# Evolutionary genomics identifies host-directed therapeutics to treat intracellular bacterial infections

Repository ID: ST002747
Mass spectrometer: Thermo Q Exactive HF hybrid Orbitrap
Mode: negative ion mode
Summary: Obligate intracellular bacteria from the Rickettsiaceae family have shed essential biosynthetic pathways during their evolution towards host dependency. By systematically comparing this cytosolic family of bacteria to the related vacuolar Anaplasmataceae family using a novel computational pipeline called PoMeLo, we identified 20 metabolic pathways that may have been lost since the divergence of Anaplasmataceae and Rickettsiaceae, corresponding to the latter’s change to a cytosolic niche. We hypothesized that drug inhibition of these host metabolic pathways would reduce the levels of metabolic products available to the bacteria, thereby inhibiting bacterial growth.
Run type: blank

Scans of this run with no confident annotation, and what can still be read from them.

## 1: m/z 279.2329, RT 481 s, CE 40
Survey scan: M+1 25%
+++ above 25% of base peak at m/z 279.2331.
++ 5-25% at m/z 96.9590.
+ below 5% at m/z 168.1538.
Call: Best ion formula, uncertain: C18H31O2-. May be an in-source fragment.

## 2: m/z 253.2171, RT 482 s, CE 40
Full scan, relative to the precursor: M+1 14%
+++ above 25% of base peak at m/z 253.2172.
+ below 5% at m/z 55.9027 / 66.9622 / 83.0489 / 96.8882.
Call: Best ion formula, uncertain: C16H29O2-.

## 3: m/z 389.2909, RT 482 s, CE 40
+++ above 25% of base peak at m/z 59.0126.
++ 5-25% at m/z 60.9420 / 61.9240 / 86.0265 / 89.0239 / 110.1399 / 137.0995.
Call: Best ion formula, uncertain: C21H41O6-.

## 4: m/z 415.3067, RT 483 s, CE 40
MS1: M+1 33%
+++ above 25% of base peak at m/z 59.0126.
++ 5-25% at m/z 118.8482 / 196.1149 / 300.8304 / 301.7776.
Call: Best ion formula, uncertain: C23H43O6-.

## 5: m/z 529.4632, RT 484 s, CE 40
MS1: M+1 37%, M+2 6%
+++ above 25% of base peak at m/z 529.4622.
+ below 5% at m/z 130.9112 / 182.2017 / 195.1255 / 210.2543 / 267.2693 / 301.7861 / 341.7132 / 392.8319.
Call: Best ion formula, uncertain: C35H61O3-. This scan alone may not settle the call.

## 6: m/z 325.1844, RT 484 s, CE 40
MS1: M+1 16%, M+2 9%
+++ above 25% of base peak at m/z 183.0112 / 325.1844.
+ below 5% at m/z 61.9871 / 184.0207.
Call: C18H29O3S-; most likely C18H30O3S as [M-H]-. No structure assigned. Class: Benzene and substituted derivatives. This scan alone may not settle the call.
Annotated peaks: 183.0112 C8H7O3S- | 325.1844 precursor
Structure candidates for C18H30O3S [M-H]-, most likely first: 4-dodecan-3-ylbenzenesulfonic acid, CCCCCCCCCC(CC)c1ccc(S(=O)(=O)O)cc1, p=16% | 4-dodecan-6-ylbenzenesulfonic acid, CCCCCCC(CCCCC)c1ccc(S(=O)(=O)O)cc1, p=11% | 4-dodecan-2-ylbenzenesulfonic acid, CCCCCCCCCCC(C)c1ccc(S(=O)(=O)O)cc1, p=6% | Dodecylbenzenesulfonic acid, CCCCCCCCCCCCc1ccc(S(=O)(=O)O)cc1, p=5% | not listed, p=62%

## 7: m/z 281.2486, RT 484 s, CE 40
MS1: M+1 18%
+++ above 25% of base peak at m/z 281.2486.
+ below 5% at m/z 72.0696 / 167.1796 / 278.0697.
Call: Best ion formula, uncertain: C18H33O2-.

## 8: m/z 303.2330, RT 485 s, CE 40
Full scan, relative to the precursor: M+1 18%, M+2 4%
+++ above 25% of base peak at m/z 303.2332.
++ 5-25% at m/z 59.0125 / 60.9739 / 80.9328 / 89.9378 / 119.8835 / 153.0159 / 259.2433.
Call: Best ion formula, uncertain: C20H31O2-.

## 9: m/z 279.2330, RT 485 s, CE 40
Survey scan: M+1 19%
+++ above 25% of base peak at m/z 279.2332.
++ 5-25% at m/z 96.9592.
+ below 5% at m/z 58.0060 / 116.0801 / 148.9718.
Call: Best ion formula, uncertain: C18H31O2-. This scan alone may not settle the call.

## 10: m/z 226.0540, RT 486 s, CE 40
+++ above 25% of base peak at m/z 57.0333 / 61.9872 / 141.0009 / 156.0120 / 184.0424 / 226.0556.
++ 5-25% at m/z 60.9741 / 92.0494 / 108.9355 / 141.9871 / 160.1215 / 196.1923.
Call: Best ion formula, uncertain: C10H12NO3S-. The call may need more than this one scan.

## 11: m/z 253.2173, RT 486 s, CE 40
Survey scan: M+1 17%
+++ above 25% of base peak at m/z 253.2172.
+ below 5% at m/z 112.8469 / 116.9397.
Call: Best ion formula, uncertain: C16H29O2-. This scan alone may not settle the call.

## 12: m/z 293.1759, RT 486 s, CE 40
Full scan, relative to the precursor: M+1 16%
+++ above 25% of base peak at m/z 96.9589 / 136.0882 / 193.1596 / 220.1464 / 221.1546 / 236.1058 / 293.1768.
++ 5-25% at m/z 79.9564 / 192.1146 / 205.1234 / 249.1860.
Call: Mass differences fit CO2 to 249.1860. Tentative formulas, best first: C17H25O4- (68% of fragment height). Assuming C17H25O4-: assigned ions: 249.1860 C16H25O2-, 221.1546 C14H21O2-, 205.1234 C13H17O2-, 193.1596 C13H21O-. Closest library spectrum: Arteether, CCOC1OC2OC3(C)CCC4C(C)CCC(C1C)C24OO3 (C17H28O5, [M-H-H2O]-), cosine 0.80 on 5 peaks; too weak to name it.

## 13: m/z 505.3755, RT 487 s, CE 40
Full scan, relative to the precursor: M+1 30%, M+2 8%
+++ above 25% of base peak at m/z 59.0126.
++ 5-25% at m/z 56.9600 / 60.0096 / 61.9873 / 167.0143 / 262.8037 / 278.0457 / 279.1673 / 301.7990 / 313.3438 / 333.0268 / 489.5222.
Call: Best ion formula, uncertain: C27H53O8-. This scan alone may not settle the call.

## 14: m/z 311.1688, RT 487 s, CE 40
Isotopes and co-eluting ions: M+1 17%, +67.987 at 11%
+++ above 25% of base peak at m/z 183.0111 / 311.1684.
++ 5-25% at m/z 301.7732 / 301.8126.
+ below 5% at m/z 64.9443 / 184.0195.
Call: The ion is C17H27O3S-. This scan alone may not settle the call.

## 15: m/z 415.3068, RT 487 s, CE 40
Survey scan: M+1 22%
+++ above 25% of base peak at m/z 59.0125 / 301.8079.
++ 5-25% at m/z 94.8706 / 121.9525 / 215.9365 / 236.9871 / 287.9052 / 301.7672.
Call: Best ion formula, uncertain: C23H43O6-. This scan alone may not settle the call. Much of the strong signal is not assigned to this ion.

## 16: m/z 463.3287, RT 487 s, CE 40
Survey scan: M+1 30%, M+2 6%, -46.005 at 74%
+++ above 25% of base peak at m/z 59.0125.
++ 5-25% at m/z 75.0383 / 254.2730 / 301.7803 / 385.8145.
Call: Best ion formula, uncertain: C24H47O8-. This scan alone may not settle the call.

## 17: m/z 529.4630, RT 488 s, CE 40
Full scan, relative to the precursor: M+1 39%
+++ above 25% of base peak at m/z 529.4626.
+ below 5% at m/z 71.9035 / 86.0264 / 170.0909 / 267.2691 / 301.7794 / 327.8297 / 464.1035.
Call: Best ion formula, uncertain: C35H61O3-.

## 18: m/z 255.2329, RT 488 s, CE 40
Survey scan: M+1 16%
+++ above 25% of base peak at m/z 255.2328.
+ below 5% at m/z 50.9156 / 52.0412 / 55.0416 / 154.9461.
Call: Best ion formula, uncertain: C16H31O2-.

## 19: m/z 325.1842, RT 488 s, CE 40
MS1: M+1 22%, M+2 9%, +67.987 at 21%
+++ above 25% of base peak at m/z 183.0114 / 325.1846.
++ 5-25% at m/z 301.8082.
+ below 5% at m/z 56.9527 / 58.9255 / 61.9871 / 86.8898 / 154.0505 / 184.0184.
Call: Best ion formula, uncertain: C18H29O3S-. Class: Benzene and substituted derivatives.
Annotated peaks: 183.0114 C8H7O3S- | 325.1846 precursor

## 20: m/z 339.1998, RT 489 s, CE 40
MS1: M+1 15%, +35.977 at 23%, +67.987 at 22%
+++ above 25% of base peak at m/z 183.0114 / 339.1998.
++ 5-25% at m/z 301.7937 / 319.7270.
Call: Best ion formula, uncertain: C19H31O3S-.
Annotated peaks: 183.0114 C8H7O3S- | 339.1998 precursor
Structure candidates for C19H32O3S [M-H]-, most likely first: 4-tridecan-3-ylbenzenesulfonic acid, CCCCCCCCCCC(CC)c1ccc(S(=O)(=O)O)cc1, p=9% | 4-(5-methyldodecan-3-yl)benzenesulfonic acid, CCCCCCCC(C)CC(CC)c1ccc(S(=O)(=O)O)cc1, p=4% | not listed, p=87%

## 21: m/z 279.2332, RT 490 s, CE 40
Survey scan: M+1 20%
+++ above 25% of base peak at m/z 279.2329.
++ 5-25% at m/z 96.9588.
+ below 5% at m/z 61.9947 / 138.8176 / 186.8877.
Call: Best ion formula, uncertain: C18H31O2-. This scan alone may not settle the call.

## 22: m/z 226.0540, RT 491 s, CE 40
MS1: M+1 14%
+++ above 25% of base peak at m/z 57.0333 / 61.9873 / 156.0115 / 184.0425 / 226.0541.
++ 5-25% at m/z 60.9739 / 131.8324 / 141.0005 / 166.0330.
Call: Best ion formula, uncertain: C10H12NO3S-. The call may need more than this one scan.
